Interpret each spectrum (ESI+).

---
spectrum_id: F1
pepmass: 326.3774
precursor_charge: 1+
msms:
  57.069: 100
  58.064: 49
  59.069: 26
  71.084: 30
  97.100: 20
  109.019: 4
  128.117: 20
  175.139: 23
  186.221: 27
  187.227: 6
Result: The ion is C22H48N+. This scan alone may not settle the call. Much of the strong signal is not assigned to this ion. Elutes at 14.2 min.

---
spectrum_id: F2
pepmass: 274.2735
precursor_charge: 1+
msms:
  55.055: 29  # C4H7+
  57.069: 100  # C4H9+
  60.045: 55  # C2H6NO+
  70.065: 33  # C4H8N+
  74.061: 65
  108.005: 60
  145.089: 4
  155.049: 82
Result: Tentatively Lauryldiethanolamine, CCCCCCCCCCCCN(CCO)CCO or a related isomer (C16H35NO2, [M+H]+). Elutes at 14.2 min.
Possible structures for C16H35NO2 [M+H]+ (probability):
  Lauryldiethanolamine, CCCCCCCCCCCCN(CCO)CCO, p=45%
  not listed, p=55%

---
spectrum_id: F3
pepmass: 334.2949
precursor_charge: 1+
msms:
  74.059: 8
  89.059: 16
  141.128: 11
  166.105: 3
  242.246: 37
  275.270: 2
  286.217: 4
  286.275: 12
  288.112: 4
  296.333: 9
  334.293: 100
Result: Ion formula probably C18H40NO4+. This scan alone may not settle the call. Elutes at 14.2 min.

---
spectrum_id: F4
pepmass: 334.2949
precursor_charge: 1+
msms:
  57.070: 96  # C4H9+
  60.045: 37  # C2H6NO+
  72.080: 28  # C4H10N+
  86.060: 9  # C4H8NO+
  87.062: 13
  88.075: 100  # C4H10NO+
  91.054: 25  # C7H7+
  104.071: 25  # C4H10NO2+
  132.016: 10
  132.103: 7
  238.158: 22
  242.251: 3
  254.191: 14
Result: Ion formula probably C18H40NO4+. Elutes at 14.2 min.
Possible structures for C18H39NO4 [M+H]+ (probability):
  CC(C)(C)CCOCCOCCOCCOCCNC(C)(C)C, p=8%
  CCCCCCCCCCCCOCC(O)CN(O)CCCO, p=3%
  not listed, p=89%

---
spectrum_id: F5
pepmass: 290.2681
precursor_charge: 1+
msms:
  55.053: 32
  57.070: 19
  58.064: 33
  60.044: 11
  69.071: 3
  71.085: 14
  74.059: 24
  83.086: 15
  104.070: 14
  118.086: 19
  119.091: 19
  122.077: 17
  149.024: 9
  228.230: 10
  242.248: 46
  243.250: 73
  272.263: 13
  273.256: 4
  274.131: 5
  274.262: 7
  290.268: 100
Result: Ion formula probably C16H36NO3+. Elutes at 14.3 min.

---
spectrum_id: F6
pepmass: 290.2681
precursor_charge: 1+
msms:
  56.049: 80  # C3H6N+
  57.057: 72
  57.072: 54
  59.073: 21
  74.062: 10
  88.075: 100  # C4H10NO+
  93.106: 5
  118.086: 14  # C5H12NO2+
  131.083: 45
  132.080: 33
  150.126: 30
  152.107: 8
  243.249: 33
Result: Ion formula probably C16H36NO3+. This scan alone may not settle the call. Elutes at 14.3 min.

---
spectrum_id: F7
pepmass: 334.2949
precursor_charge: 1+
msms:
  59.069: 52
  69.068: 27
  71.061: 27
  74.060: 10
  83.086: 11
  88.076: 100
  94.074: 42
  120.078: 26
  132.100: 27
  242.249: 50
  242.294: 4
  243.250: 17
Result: C18H40NO4+; most likely C18H39NO4 as [M+H]+. No structure assigned. Elutes at 14.3 min.

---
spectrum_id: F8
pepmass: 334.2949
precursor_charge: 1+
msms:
  56.049: 52  # C3H6N+
  58.065: 100  # C3H8N+
  60.047: 29
  68.049: 32  # C4H6N+
  72.081: 28  # C4H10N+
  88.077: 32
  91.054: 33  # C7H7+
  132.103: 87
  190.157: 31
  304.128: 45
Result: Ion formula probably C18H40NO4+. Elutes at 14.3 min.

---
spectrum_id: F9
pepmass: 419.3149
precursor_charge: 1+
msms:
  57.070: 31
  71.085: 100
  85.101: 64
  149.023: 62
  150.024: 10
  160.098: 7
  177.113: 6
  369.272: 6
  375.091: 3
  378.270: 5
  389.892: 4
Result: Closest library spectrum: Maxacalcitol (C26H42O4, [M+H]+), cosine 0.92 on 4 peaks; too weak to name it. Ranked ion formulas (unconfirmed): C26H43O4+, score 0.87. Top candidate: [M+H]+ of C26H42O4. Under C26H43O4+: assigned ions: 149.023 C8H5O3+, 85.101 C6H13+, 71.085 C5H11+, 57.070 C4H9+. Elutes at 14.3 min.

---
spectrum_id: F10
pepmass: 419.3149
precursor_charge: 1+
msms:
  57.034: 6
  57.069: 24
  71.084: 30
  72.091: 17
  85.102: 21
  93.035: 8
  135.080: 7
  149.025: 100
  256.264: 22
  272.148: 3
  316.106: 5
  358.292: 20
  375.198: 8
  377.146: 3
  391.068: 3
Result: The ion is C26H43O4+. This scan alone may not settle the call. Elutes at 14.3 min.

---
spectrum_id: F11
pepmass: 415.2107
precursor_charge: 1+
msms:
  55.053: 15
  70.065: 5
  71.087: 12
  88.074: 3
  93.069: 19  # C7H9+
  107.084: 20
  113.021: 6
  119.086: 100  # C9H11+
  120.089: 16
  126.130: 6
  157.099: 14
  181.860: 12
  254.859: 9
  355.338: 6
  387.170: 6
Result: Ion formula probably C24H31O6+. Elutes at 14.3 min.

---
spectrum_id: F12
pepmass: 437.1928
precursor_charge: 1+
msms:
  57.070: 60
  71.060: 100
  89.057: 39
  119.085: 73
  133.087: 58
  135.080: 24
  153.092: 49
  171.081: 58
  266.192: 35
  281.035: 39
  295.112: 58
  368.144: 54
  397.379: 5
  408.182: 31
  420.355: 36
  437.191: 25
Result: Ion formula probably C24H30NaO6+. This scan alone may not settle the call. Elutes at 14.3 min.

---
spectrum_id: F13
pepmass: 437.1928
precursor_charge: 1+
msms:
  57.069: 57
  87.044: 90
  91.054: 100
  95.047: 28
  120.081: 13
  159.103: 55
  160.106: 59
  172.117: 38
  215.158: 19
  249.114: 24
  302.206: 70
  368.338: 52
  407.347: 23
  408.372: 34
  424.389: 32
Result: Low-mass fragments fit 120.081 C8H10N+, 91.054 C7H7+, 87.044 C4H7O2+. Commonly read as 91.054 (benzyl or tropylium), though other structures fit. Elutes at 14.3 min.

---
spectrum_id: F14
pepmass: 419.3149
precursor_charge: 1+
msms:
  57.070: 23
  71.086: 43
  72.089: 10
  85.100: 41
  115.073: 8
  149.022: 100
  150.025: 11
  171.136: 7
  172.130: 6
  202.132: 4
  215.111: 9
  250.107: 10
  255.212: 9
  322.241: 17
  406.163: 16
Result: The ion is C26H43O4+. This scan alone may not settle the call. Elutes at 14.4 min.

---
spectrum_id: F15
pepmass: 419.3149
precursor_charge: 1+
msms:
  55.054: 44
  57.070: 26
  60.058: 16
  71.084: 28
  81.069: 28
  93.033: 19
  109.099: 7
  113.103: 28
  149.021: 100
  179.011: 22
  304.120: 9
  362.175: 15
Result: C26H43O4+; most likely C26H42O4 as [M+H]+. No structure assigned. Elutes at 14.4 min.

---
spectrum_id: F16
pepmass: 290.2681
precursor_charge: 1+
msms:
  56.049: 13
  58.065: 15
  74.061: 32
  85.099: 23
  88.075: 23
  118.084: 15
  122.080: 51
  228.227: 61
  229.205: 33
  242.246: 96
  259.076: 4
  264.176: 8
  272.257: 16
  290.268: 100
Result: The ion is C16H36NO3+. This scan alone may not settle the call. Elutes at 14.4 min.

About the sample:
Mass spectrometer: 6545 Q-TOF LC/MS
Sample metadata: run type: blank; method: Agilent 6545 Q-TOF LC/MS
Title: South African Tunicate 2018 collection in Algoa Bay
